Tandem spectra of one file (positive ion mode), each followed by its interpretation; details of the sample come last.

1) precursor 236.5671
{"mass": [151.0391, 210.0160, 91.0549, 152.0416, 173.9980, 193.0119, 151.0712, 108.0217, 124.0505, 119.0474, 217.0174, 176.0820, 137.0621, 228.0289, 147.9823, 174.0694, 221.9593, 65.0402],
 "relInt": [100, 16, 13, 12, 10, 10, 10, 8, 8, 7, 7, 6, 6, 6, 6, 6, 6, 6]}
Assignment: No confident formula. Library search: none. RT 3.1 min.

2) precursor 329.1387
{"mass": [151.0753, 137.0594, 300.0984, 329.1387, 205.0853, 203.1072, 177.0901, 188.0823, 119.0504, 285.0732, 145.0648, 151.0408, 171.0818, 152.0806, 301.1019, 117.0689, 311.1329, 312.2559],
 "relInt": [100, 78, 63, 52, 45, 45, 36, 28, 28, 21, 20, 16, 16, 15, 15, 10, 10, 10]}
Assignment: The ion is C19H21O5+. This scan alone may not settle the call. Confidence 0.96. RT 3.2 min.
Fragment ions: 329.1387 precursor; 205.0853 C12H13O3+; 203.1072 C13H15O2+; 151.0753 C9H11O2+; 145.0648 C10H9O+; 137.0594 C8H9O2+

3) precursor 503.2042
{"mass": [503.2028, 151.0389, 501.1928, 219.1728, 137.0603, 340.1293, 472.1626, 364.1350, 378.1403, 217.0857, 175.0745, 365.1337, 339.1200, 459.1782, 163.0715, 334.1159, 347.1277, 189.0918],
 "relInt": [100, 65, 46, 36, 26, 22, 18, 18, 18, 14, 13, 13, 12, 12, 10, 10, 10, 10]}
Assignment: Precursor loses CH5N to 472.1626. Fragments with one fitting formula: 137.0603 C8H9O2+. No confident formula. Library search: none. RT 5.1 min.
